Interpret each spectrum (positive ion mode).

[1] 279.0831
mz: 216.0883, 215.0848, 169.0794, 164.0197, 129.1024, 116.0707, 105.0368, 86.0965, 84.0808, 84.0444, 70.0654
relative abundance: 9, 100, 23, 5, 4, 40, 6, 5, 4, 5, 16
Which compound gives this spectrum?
Tentative formulas, best first: C10H19N2O3S2+ (83% of fragment height). Top candidate: [M+H]+ of C10H18N2O3S2. Under C10H19N2O3S2+: peaks explained: 215.0848 C9H15N2O2S+, 169.0794 C8H13N2S+, 164.0197 C5H10NOS2+, 129.1024 C6H13N2O+, 116.0707 C5H10NO2+, 105.0368 C4H9OS+, 86.0965 C5H12N+, 84.0808 C5H10N+, 84.0444 C4H6NO+, 70.0654 C4H8N+. Observed at 1.3 min.

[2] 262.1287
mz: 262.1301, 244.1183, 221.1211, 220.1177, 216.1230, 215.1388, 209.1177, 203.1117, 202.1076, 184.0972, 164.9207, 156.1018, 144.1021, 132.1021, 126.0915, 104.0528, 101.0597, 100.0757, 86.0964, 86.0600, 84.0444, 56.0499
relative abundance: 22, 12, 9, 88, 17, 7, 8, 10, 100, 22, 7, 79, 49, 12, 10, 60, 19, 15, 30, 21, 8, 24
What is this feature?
[M+H]+ of C11H19NO6; best candidate, uncertain: CC(=O)OC(C)C(NC(C(=O)O)C(C)C)C(=O)O. Likely class: Carboxylic acids and derivatives. Observed at 1.6 min.
Structure candidates for C11H19NO6 [M+H]+, most likely first: 0.59 CC(=O)OC(C)C(NC(C(=O)O)C(C)C)C(=O)O | 0.41 other
Annotated peaks: 262.1301: precursor | 244.1183: C11H18NO5+ (H2O lost) | 220.1177: C9H18NO5+ (C2H2O lost) | 216.1230: C10H18NO4+ (CH2O2 lost) | 202.1076: C9H16NO4+ (C2H4O2 lost) | 184.0972: C9H14NO3+ (C2H6O3 lost) | 156.1018: C8H14NO2+ (C3H6O4 lost) | 144.1021: C7H14NO2+ (C4H6O4 lost) | 132.1021: C6H14NO2+ (C5H6O4 lost) | 126.0915: C7H12NO+ (C4H8O5 lost) | 101.0597: C5H9O2+ (C6H11NO4 lost) | 100.0757: C5H10NO+ (C6H10O5 lost) | 86.0964: C5H12N+ (C6H8O6 lost) | 86.0600: C4H8NO+ (C7H12O5 lost) | 84.0444: C4H6NO+ (C7H14O5 lost) | 56.0499: C3H6N+

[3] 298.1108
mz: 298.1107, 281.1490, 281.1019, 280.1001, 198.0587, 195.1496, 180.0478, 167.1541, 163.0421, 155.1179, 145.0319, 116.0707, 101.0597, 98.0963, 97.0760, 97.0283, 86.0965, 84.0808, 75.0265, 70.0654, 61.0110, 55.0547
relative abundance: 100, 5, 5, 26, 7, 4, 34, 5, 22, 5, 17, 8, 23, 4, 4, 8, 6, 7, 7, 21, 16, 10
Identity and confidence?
Best ion formula, uncertain: C14H20NO4S+. This scan alone may not settle the call. Observed at 1.5 min.
Annotated peaks: 298.1107: precursor | 280.1001: C14H18NO3S+ (H2O lost) | 198.0587: C9H12NO2S+ (C5H8O2 lost) | 180.0478: C9H10NOS+ (C5H10O3 lost) | 163.0421: C6H11O3S+ (C8H9NO lost) | 145.0319: C6H9O2S+ (C8H11NO2 lost) | 116.0707: C5H10NO2+ (C9H10O2S lost) | 101.0597: C5H9O2+ (C9H11NO2S lost) | 98.0963: C6H12N+ | 97.0283: C5H5O2+ | 86.0965: C5H12N+ | 84.0808: C5H10N+ | 75.0265: C3H7S+ | 70.0654: C4H8N+ | 61.0110: C2H5S+ | 55.0547: C4H7+

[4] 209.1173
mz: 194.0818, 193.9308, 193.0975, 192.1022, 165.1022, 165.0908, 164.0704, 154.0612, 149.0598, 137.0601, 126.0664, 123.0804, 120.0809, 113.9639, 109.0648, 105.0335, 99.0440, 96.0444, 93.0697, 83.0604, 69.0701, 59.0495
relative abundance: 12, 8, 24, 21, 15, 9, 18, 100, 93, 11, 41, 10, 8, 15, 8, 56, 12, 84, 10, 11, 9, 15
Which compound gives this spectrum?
Best ion formula, uncertain: C12H17O3+. Observed at 1.5 min.

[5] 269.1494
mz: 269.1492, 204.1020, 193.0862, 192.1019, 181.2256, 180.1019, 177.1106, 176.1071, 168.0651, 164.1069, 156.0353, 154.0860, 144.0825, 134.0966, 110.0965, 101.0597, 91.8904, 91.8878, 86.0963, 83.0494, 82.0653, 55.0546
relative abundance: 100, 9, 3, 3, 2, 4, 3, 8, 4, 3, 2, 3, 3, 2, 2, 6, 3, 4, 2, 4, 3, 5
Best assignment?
Best ion formula, uncertain: C13H21N2O4+. Another ion of the same compound would help confirm this. Observed at 1.5 min.
Annotated peaks: 269.1492: precursor | 204.1020: C12H14NO2+ (CH7NO2 lost) | 193.0862: C11H13O3+ (C2H8N2O lost) | 192.1019: C11H14NO2+ (C2H7NO2 lost) | 180.1019: C10H14NO2+ (C3H7NO2 lost) | 176.1071: C11H14NO+ (C2H7NO3 lost) | 168.0651: C8H10NO3+ (C5H11NO lost) | 164.1069: C10H14NO+ (C3H7NO3 lost) | 154.0860: C8H12NO2+ (C5H9NO2 lost) | 134.0966: C9H12N+ (C4H9NO4 lost) | 110.0965: C7H12N+ (C6H9NO4 lost) | 101.0597: C5H9O2+ (C8H12N2O2 lost) | 86.0963: C5H12N+ (C8H9NO4 lost) | 83.0494: C5H7O+ (C8H14N2O3 lost) | 82.0653: C5H8N+ (C8H13NO4 lost) | 55.0546: C4H7+

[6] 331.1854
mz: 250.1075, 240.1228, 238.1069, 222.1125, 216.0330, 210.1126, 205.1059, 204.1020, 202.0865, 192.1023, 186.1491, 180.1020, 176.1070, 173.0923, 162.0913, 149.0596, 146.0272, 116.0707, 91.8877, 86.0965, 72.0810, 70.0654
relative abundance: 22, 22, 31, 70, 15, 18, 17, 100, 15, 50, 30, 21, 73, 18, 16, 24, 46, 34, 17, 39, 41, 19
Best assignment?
Losses from the precursor: C3H9NO2 to 240.1228. Fragments with one fitting formula: 173.0923 C7H13N2O3+, 116.0707 C5H10NO2+, 86.0965 C5H12N+, 72.0810 C4H10N+, 70.0654 C4H8N+. Commonly read as 86.0965 (leucine or isoleucine immonium), 70.0654 (proline immonium), though other structures fit. Observed at 1.2 min.

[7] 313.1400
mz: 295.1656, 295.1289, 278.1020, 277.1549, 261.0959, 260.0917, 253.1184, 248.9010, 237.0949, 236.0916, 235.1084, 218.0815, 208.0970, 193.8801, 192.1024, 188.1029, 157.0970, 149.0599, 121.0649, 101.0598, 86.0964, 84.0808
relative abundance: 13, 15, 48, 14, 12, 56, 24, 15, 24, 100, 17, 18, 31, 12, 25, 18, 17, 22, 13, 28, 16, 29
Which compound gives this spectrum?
Tentative formulas, best first: C14H21N2O6+ (80% of fragment height). Top candidate: [M+H]+ of C14H20N2O6. Under C14H21N2O6+: fragment formulas: 295.1289 C14H19N2O5+, 278.1020 C14H16NO5+, 260.0917 C14H14NO4+, 253.1184 C12H17N2O4+, 236.0916 C12H14NO4+, 235.1084 C12H15N2O3+, 218.0815 C12H12NO3+, 208.0970 C11H14NO3+, 192.1024 C11H14NO2+, 157.0970 C7H13N2O2+, 149.0599 C9H9O2+, 121.0649 C8H9O+, 101.0598 C5H9O2+, 86.0964 C5H12N+, 84.0808 C5H10N+. Losses from the precursor: H2O to 295.1289, H2O + NH3 to 278.1020, C2H4O2 to 253.1184. Observed at 1.4 min.

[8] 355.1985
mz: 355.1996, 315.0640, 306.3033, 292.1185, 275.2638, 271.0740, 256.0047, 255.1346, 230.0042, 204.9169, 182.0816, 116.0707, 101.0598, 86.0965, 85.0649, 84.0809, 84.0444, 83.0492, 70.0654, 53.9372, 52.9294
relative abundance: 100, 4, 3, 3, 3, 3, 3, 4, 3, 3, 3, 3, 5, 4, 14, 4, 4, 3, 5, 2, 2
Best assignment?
Fragments with one fitting formula: 116.0707 C5H10NO2+, 101.0598 C5H9O2+, 86.0965 C5H12N+, 85.0649 C5H9O+, 84.0809 C5H10N+, 84.0444 C4H6NO+, 83.0492 C5H7O+, 70.0654 C4H8N+. Commonly read as 86.0965 (leucine or isoleucine immonium), 84.0809 (lysine or pipecolate immonium), 84.0444 (glutamate or glutamine fragment), though other structures fit. Observed at 1.2 min.

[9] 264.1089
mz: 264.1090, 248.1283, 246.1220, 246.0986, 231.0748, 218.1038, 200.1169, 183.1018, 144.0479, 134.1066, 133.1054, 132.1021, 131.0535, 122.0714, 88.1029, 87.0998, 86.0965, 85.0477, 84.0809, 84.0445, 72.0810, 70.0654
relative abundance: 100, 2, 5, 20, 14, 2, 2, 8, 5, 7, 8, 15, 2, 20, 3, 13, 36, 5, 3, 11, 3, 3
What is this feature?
Tentative formulas, best first: C11H14N5O3+ (58% of fragment height). Top candidate: [M+H]+ of C11H13N5O3. Under C11H14N5O3+: assigned ions: 246.0986 C11H12N5O2+, 218.1038 C10H12N5O+, 122.0714 C6H8N3+, 84.0809 C5H10N+, 84.0445 C4H6NO+, 72.0810 C4H10N+, 70.0654 C4H8N+. Losses from the precursor: H2O to 246.0986. Observed at 1.2 min.

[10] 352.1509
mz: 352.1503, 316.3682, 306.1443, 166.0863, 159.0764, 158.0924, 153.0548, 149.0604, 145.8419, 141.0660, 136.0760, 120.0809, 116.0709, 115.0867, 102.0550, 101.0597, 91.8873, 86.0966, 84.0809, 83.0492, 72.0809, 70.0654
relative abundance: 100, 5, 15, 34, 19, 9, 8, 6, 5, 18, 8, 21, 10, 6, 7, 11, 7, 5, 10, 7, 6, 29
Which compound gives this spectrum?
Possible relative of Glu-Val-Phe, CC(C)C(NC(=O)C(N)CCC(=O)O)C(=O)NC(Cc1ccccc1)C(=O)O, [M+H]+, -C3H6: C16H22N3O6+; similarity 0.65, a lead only. Tentative formulas, best first: C16H22N3O6+ (85% of fragment height). Fragments with one fitting formula: 166.0863 C9H12NO2+, 159.0764 C6H11N2O3+, 158.0924 C6H12N3O2+, 153.0548 C8H9O3+, 141.0660 C6H9N2O2+, 136.0760 C8H10NO+, 120.0809 C8H10N+, 116.0709 C5H10NO2+, 115.0867 C5H11N2O+, 102.0550 C4H8NO2+, 101.0597 C5H9O2+, 86.0966 C5H12N+, 84.0809 C5H10N+, 83.0492 C5H7O+, 72.0809 C4H10N+, 70.0654 C4H8N+. Commonly read as 136.0760 (tyrosine immonium), 120.0809 (phenylalanine immonium), 86.0966 (leucine or isoleucine immonium), though other structures fit. Observed at 1.4 min.

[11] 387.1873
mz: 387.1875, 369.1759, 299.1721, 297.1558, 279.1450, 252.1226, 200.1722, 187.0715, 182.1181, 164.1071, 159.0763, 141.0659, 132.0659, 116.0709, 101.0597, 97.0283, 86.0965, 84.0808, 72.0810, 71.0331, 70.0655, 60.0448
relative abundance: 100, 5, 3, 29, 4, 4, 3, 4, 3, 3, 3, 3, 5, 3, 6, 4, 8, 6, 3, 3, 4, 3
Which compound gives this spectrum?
Best ion formula, uncertain: C16H27N4O7+. Observed at 1.2 min.
Annotated peaks: 387.1875: precursor | 299.1721: C13H23N4O4+ (C3H4O3 lost) | 297.1558: C13H21N4O4+ (C3H6O3 lost) | 252.1226: C13H18NO4+ (C3H9N3O3 lost) | 187.0715: C7H11N2O4+ | 182.1181: C10H16NO2+ | 164.1071: C10H14NO+ | 159.0763: C6H11N2O3+ | 141.0659: C6H9N2O2+ | 132.0659: C5H10NO3+ | 116.0709: C5H10NO2+ | 101.0597: C5H9O2+ | 97.0283: C5H5O2+ | 86.0965: C5H12N+ | 84.0808: C5H10N+ | 72.0810: C4H10N+ | 70.0655: C4H8N+ | 60.0448: C2H6NO+

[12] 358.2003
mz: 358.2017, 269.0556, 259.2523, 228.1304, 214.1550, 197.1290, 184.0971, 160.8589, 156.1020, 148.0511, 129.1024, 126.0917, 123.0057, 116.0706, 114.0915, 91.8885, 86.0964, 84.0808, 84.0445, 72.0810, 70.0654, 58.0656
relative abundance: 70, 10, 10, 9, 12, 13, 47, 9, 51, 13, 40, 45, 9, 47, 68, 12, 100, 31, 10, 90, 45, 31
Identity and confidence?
Tentative formulas, best first: C21H28NO4+ (70% of fragment height). Fragments with one fitting formula: 156.1020 C8H14NO2+, 129.1024 C6H13N2O+, 126.0917 C7H12NO+, 116.0706 C5H10NO2+, 114.0915 C6H12NO+, 86.0964 C5H12N+, 84.0808 C5H10N+, 84.0445 C4H6NO+, 72.0810 C4H10N+, 70.0654 C4H8N+, 58.0656 C3H8N+. Commonly read as 86.0964 (leucine or isoleucine immonium), 84.0808 (lysine or pipecolate immonium), 70.0654 (proline immonium), though other structures fit. Observed at 1.3 min.

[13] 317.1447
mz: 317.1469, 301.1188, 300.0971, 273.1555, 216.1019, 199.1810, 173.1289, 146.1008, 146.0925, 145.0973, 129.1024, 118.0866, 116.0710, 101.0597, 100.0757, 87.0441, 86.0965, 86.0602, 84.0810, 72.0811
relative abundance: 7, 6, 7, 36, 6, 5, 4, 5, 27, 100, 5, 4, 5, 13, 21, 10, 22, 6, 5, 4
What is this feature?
Losses from the precursor: CO2 to 273.1555. Fragments with one fitting formula: 146.0925 C5H12N3O2+, 145.0973 C6H13N2O2+, 129.1024 C6H13N2O+, 116.0710 C5H10NO2+, 101.0597 C5H9O2+, 100.0757 C5H10NO+, 87.0441 C4H7O2+, 86.0965 C5H12N+, 86.0602 C4H8NO+. Commonly read as 86.0965 (leucine or isoleucine immonium), though other structures fit. Observed at 1.4 min.

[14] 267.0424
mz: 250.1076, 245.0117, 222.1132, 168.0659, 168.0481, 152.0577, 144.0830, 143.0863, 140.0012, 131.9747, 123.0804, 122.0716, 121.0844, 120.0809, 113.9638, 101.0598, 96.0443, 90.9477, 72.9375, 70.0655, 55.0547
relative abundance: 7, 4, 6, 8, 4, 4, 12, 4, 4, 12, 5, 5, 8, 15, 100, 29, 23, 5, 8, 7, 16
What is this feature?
Fragments with one fitting formula: 168.0659 C8H10NO3+, 120.0809 C8H10N+, 101.0598 C5H9O2+, 96.0443 C5H6NO+, 70.0655 C4H8N+, 55.0547 C4H7+. Observed at 1.5 min.

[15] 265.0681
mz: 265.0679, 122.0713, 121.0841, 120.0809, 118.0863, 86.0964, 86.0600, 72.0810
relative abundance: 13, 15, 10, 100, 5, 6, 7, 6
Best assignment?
Tentative formulas, best first: C9H17N2O3S2+ (65% of fragment height). Fragments with one fitting formula: 122.0713 C6H8N3+, 86.0964 C5H12N+, 86.0600 C4H8NO+, 72.0810 C4H10N+. Observed at 1.7 min.

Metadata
Source: Homo sapiens
MS platform: Q Exactive
Study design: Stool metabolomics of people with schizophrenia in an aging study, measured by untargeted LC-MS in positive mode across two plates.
Sample: clinical group: schizophrenia; method: positive mode, Q Exactive; material: stool
Dataset: Schizophrenia and aging study
